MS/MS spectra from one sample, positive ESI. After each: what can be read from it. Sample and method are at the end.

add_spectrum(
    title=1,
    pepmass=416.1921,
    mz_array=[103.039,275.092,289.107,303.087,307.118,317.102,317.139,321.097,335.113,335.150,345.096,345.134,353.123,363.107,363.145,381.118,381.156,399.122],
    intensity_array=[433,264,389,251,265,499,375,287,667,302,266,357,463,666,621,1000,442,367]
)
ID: Likely formula C19H26O9 ([M+NH4]+, ion C19H30NO9+). It comes off at 3.7 min.
Peaks: 103.039 = C4H7O3+; 289.107 = C16H17O5+; 303.087 = C16H15O6+; 307.118 = C16H19O6+; 317.102 = C17H17O6+ loss of C2H13NO3; 317.139 = C18H21O5+ loss of CH9NO4; 321.097 = C16H17O7+ loss of C3H13NO2; 335.113 = C17H19O7+ loss of C2H11NO2; 335.150 = C18H23O6+ loss of CH7NO3; 345.134 = C19H21O6+ loss of H9NO3; 353.123 = C17H21O8+ loss of C2H9NO; 363.145 = C19H23O7+ loss of 2 H2O + NH3

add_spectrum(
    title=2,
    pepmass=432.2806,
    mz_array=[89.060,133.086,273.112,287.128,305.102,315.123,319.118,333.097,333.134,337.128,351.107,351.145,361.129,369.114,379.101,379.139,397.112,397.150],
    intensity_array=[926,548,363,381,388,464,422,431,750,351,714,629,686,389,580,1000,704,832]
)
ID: Tentative composition C18H42NO10+. Much of the strong signal is not assigned to this ion. It comes off at 3.8 min.

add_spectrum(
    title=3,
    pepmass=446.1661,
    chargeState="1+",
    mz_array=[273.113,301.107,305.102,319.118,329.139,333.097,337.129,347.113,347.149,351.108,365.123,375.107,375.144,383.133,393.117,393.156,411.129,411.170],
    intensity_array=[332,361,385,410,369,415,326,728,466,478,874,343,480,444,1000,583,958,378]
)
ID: Tentative composition C19H28NO11+. It comes off at 3.9 min.
Peaks: 273.113 = C16H17O4+; 301.107 = C17H17O5+; 305.102 = C16H17O6+; 319.118 = C17H19O6+; 333.097 = C17H17O7+; 337.129 = C17H21O7+; 347.113 = C18H19O7+ loss of CH9NO4; 351.108 = C17H19O8+ loss of C2H9NO3; 365.123 = C18H21O8+ loss of CH7NO3; 375.107 = C19H19O8+ loss of H9NO3; 383.133 = C18H23O9+ loss of CH5NO2; 393.117 = C19H21O9+ loss of 2 H2O + NH3; 411.129 = C19H23O10+ loss of H2O + NH3

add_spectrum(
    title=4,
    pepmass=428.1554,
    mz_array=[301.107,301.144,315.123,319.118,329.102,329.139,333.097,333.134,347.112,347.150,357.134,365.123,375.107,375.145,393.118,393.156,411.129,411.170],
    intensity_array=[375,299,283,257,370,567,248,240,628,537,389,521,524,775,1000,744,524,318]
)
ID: Likely formula C19H22O10 ([M+NH4]+, ion C19H26NO10+). It comes off at 3.9 min.
Peaks: 301.107 = C17H17O5+; 301.144 = C18H21O4+; 315.123 = C18H19O5+; 319.118 = C17H19O6+; 329.102 = C18H17O6+ loss of CH9NO4; 333.097 = C17H17O7+ loss of C2H9NO3; 333.134 = C18H21O6+ loss of CH5NO4; 347.112 = C18H19O7+ loss of CH7NO3; 365.123 = C18H21O8+ loss of CH5NO2; 375.107 = C19H19O8+ loss of 2 H2O + NH3; 393.118 = C19H21O9+ loss of H2O + NH3; 411.129 = C19H23O10+ loss of NH3

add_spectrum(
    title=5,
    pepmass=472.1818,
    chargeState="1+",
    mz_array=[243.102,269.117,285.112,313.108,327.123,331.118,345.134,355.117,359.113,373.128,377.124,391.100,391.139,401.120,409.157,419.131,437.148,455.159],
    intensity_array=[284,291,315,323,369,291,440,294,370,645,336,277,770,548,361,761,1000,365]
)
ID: Likely formula C21H26O11 ([M+NH4]+, ion C21H30NO11+). It comes off at 3.8 min.
Peaks: 243.102 = C15H15O3+; 313.108 = C18H17O5+; 327.123 = C19H19O5+; 331.118 = C18H19O6+; 345.134 = C19H21O6+; 355.117 = C20H19O6+; 359.113 = C19H19O7+; 373.128 = C20H21O7+ loss of CH9NO4; 377.124 = C19H21O8+ loss of C2H9NO3; 391.139 = C20H23O8+ loss of CH7NO3

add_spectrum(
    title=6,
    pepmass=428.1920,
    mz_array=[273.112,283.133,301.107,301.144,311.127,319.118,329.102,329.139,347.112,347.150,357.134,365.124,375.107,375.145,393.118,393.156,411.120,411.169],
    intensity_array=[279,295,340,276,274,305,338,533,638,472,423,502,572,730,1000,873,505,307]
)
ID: Likely formula C20H26O9 ([M+NH4]+, ion C20H30NO9+). It comes off at 3.9 min.
Peaks: 283.133 = C18H19O3+; 301.107 = C17H17O5+; 301.144 = C18H21O4+; 311.127 = C19H19O4+; 319.118 = C17H19O6+; 329.102 = C18H17O6+ loss of C2H13NO3; 329.139 = C19H21O5+ loss of CH9NO4; 347.112 = C18H19O7+ loss of C2H11NO2; 347.150 = C19H23O6+ loss of CH7NO3; 357.134 = C20H21O6+ loss of H9NO3; 365.124 = C18H21O8+ loss of C2H9NO; 375.145 = C20H23O7+ loss of 2 H2O + NH3

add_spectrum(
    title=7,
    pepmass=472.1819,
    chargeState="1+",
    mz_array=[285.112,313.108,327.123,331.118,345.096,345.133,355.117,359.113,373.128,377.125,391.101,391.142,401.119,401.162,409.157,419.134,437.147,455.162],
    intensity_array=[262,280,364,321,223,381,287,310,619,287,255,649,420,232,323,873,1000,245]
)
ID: Likely formula C21H26O11 ([M+NH4]+, ion C21H30NO11+). It comes off at 3.7 min.
Peaks: 313.108 = C18H17O5+; 327.123 = C19H19O5+; 331.118 = C18H19O6+; 345.096 = C18H17O7+; 345.133 = C19H21O6+; 355.117 = C20H19O6+; 359.113 = C19H19O7+; 373.128 = C20H21O7+ loss of CH9NO4; 419.134 = C21H23O9+ loss of 2 H2O + NH3

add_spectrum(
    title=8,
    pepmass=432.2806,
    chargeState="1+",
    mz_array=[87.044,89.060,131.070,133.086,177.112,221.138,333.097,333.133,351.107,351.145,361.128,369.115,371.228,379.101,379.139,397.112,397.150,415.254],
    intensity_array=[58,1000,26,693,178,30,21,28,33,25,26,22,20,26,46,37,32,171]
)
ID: Likely Nonaethylene glycol, OCCOCCOCCOCCOCCOCCOCCOCCOCCO (C18H38O10, [M+NH4]+). Class: Organooxygen compounds. It comes off at 3.7 min.
Peaks: 87.044 = C4H7O2+; 89.060 = C4H9O2+ (*CCOCCO); 133.086 = C6H13O3+ (*CCOCCOCCO); 177.112 = C8H17O4+ (*CCOCCOCCOCCO); 415.254 = C18H39O10+ loss of NH3
Ranked candidates for C18H38O10 [M+NH4]+: Nonaethylene glycol, OCCOCCOCCOCCOCCOCCOCCOCCOCCO, p=0.86; something else, p=0.14

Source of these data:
Source given for the study: Ocean Environmental Samples
MS platform: Q Exactive
Method: Q Exactive
Dataset: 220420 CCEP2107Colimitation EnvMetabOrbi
Keywords: Ocean
MassIVE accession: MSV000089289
